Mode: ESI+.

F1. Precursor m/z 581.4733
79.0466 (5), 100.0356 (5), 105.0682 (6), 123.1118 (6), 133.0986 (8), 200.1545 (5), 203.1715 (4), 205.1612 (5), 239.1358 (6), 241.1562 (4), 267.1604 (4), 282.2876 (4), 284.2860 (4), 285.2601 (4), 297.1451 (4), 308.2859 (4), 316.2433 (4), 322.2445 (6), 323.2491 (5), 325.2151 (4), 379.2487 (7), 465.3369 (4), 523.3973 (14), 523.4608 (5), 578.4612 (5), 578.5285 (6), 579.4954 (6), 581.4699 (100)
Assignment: Ion formula C33H66NaO6+; adduct and structure open. This ion alone may not settle the call. RT = 11.4 min

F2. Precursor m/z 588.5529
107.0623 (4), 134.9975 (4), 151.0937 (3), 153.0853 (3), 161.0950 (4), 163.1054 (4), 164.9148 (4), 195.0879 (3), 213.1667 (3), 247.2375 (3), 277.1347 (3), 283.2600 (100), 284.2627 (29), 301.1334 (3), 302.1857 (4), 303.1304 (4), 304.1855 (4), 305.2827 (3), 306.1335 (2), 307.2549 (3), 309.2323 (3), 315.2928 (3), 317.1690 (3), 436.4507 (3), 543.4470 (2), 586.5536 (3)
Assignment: Tentative composition C35H74NO5+. A better scan would help confirm this. Much of the strong signal is not assigned to this ion. RT = 11.4 min

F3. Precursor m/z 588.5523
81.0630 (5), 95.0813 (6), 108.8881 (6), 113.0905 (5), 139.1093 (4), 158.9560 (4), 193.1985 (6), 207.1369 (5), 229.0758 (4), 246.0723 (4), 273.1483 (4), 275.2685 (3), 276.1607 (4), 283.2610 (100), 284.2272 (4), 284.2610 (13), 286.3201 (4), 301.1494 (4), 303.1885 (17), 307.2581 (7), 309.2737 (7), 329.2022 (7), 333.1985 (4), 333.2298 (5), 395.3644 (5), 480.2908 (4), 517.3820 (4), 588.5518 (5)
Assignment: Ion C35H74NO5+, likely [M+NH4]+ of C35H70O5; structure open. A better scan would help confirm this. Confidence 0.83. RT = 11.4 min.
Fragment ions: 207.1369 = C13H19O2+; 283.2610 = C18H35O2+; 588.5518 = C35H74NO5+ (precursor)
Candidates for C35H70O5 [M+NH4]+, with the chance of each: 42% 2-[2-(2-tridecoxyethoxy)ethoxy]ethyl hexadecanoate, CCCCCCCCCCCCCCCC(=O)OCCOCCOCCOCCCCCCCCCCCCC; 58% other

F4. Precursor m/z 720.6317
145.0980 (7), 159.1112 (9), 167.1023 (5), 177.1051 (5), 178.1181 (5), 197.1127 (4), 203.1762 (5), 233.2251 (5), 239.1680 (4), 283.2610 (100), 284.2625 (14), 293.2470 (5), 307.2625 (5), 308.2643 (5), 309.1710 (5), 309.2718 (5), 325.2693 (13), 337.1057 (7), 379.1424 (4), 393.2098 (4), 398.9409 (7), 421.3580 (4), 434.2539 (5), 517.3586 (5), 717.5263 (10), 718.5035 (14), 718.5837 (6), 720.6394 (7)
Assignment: Tentatively CCCCCCCCCCCCCCCC(=O)OCCOCCOCCOCCOCCOCCOCCCCCCCCCCCCC or a related isomer (C41H82O8, [M+NH4]+). A better scan would help confirm this. Confidence 0.59. RT = 11.4 min.
Fragment ions: 233.2251 = C17H29+; 283.2610 = C18H35O2+; 293.2470 = C19H33O2+; 307.2625 = C20H35O2+; 720.6394 = C41H86NO8+ (precursor)
Candidates for C41H82O8 [M+NH4]+, with the chance of each: 59% CCCCCCCCCCCCCCCC(=O)OCCOCCOCCOCCOCCOCCOCCCCCCCCCCCCC; 41% other

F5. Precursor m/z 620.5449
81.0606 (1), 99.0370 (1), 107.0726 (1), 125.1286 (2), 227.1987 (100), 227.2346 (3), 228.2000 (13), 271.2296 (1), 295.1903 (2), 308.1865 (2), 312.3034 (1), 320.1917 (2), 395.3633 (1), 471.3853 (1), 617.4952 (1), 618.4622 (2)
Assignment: Tentatively CCCCCCCCCCCCCOCCOCCOCCOCCOCCOC(=O)CCCCCCCCCCC or a related isomer (C35H70O7, [M+NH4]+). Confidence 0.58. RT = 11.5 min.
Fragment ions: 227.1987 = C14H27O2+
Candidates for C35H70O7 [M+NH4]+, with the chance of each: 58% CCCCCCCCCCCCCOCCOCCOCCOCCOCCOC(=O)CCCCCCCCCCC; 42% other

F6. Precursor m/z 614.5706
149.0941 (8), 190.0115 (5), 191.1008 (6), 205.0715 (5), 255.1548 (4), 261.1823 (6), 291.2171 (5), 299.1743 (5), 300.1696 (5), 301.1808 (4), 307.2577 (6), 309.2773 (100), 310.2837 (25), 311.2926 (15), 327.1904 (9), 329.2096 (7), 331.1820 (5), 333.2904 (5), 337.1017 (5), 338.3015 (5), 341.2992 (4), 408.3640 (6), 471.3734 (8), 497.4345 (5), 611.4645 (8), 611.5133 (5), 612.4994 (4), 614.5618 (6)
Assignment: Tentative composition C37H76NO5+. RT = 11.6 min.
Fragment ions: 291.2171 = C15H31O5+; 309.2773 = C20H37O2+; 311.2926 = C20H39O2+

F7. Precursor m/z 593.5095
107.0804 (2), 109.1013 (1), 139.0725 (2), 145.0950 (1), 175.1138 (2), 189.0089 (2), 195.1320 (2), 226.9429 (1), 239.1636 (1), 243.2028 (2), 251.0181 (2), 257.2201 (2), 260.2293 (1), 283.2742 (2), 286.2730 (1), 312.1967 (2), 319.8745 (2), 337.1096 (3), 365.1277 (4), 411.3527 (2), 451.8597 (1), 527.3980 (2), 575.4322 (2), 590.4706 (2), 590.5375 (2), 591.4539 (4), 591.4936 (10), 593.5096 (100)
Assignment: Tentative composition C35H70NaO5+. This ion alone may not settle the call. RT = 11.6 min

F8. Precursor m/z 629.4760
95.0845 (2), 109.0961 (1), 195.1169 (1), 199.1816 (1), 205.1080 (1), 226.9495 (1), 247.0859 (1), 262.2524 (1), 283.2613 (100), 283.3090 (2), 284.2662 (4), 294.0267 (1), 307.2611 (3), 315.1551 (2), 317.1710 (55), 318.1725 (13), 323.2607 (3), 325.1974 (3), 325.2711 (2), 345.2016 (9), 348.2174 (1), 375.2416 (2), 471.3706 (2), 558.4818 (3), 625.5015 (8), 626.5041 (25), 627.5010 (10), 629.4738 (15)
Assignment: Tentative composition C39H65O6+. A better scan would help confirm this. Confidence 0.79. RT = 11.6 min.
Fragment ions: 283.2613 = C18H35O2+; 629.4738 = C39H65O6+ (precursor)

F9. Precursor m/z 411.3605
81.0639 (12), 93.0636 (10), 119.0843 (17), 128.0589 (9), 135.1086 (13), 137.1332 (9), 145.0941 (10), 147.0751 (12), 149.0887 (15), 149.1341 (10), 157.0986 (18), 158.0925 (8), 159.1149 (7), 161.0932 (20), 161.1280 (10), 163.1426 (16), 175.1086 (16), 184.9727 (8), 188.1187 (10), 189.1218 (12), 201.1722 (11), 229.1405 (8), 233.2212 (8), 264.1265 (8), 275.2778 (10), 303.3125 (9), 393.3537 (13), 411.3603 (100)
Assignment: Ion formula C29H47O+; adduct and structure open. A better scan would help confirm this. Much of the strong signal is not assigned to this ion. RT = 11.7 min

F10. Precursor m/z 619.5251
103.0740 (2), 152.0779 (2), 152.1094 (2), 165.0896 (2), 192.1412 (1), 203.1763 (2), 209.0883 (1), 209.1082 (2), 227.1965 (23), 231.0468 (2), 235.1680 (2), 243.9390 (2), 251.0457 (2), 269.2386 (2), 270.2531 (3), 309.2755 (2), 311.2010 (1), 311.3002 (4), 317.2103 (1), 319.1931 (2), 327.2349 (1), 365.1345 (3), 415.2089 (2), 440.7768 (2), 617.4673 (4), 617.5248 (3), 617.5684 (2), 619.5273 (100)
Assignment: Tentative composition C39H71O5+. A better scan would help confirm this. RT = 11.7 min

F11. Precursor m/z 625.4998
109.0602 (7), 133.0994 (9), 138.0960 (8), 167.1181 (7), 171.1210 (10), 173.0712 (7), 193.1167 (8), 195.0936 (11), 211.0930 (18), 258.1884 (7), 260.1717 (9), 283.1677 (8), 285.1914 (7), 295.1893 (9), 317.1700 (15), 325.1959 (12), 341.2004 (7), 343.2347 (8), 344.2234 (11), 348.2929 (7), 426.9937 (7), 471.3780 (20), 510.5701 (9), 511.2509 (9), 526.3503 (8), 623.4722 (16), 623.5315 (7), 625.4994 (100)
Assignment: Tentative composition C35H70NaO7+. This ion alone may not settle the call. RT = 11.7 min

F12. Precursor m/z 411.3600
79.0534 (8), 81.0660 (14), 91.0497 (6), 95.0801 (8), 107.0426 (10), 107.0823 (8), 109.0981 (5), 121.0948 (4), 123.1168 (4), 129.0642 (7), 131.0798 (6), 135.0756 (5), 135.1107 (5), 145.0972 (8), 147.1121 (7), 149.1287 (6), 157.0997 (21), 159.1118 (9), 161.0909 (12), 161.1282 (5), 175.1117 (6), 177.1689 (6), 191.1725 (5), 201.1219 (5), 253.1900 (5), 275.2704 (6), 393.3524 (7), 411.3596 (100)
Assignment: Ion formula C29H47O+; adduct and structure open. A better scan would help confirm this. RT = 11.8 min

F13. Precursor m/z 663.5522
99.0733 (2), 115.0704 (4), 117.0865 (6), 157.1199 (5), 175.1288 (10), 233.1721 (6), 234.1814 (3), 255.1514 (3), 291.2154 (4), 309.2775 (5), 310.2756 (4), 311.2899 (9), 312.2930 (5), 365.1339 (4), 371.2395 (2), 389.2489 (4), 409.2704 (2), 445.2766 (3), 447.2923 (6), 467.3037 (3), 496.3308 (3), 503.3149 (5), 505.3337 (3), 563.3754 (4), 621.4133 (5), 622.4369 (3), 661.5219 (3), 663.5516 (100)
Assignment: Tentative composition C41H75O6+. A better scan would help confirm this. RT = 11.8 min

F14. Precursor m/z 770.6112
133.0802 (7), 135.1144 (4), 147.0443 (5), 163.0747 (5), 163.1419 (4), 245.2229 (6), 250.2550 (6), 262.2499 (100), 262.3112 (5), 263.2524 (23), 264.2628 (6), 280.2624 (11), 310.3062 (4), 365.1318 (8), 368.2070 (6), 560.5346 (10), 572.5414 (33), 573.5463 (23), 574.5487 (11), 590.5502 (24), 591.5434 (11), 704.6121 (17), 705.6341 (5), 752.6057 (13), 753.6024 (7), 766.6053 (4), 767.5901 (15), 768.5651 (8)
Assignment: Ion formula C44H84NO9+; adduct and structure open. A better scan would help confirm this. RT = 11.8 min

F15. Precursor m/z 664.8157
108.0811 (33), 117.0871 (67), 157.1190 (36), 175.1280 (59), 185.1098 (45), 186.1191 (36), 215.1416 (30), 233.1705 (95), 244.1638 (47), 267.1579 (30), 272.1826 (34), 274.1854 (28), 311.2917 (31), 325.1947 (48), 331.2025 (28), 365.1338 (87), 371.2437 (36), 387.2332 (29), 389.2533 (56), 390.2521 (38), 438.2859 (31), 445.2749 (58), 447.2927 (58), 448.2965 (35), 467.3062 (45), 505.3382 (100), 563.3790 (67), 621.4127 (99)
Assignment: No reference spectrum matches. No confident formula. By mass alone: 108.0811 C7H10N+. RT = 11.8 min

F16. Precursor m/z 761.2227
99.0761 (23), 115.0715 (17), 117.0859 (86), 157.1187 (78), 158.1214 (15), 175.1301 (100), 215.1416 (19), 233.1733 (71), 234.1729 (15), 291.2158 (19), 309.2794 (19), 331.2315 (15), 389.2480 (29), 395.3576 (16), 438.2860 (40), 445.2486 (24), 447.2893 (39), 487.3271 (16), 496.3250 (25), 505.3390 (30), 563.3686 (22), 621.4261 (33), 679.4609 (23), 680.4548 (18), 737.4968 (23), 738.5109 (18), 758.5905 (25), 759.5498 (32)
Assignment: Tentative composition C34H42NaO18+. Much of the strong signal is not assigned to this ion. RT = 11.8 min

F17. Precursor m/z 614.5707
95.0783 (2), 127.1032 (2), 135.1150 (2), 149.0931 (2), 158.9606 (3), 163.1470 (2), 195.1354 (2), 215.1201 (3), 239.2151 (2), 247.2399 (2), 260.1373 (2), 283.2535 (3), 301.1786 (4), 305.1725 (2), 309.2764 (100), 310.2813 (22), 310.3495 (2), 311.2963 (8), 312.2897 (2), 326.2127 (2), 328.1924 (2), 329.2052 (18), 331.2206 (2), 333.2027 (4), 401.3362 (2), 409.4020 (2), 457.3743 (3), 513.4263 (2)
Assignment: Ion C37H76NO5+, likely [M+NH4]+ of C37H72O5; structure open. Confidence 0.79. RT = 11.9 min.
Fragment ions: 309.2764 = C20H37O2+

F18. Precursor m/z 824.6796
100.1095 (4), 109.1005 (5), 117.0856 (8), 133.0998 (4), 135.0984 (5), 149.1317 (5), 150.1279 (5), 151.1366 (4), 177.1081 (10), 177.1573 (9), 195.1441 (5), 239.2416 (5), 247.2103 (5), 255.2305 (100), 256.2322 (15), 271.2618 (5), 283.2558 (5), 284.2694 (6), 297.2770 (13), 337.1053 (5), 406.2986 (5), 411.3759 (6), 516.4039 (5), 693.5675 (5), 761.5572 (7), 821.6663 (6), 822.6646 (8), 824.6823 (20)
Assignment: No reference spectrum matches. No confident formula. By mass alone: 149.1317 C11H17+, 109.1005 C8H13+. RT = 11.9 min

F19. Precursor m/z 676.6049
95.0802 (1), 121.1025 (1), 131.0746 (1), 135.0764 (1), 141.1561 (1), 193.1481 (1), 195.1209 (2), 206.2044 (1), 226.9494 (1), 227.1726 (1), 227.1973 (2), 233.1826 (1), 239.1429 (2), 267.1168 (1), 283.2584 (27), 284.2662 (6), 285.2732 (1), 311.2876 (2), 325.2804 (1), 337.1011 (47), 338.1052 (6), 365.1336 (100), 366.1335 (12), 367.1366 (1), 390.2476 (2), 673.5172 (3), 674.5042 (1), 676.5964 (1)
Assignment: Tentative composition C39H82NO7+. RT = 11.9 min

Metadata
Species: Homo sapiens
Instrument: maXis
Study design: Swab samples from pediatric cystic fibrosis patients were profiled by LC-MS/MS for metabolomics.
Method: maXis LC-MS/MS
Clinical group: pediatric cystic fibrosis
Data set: Pediatric CF samples
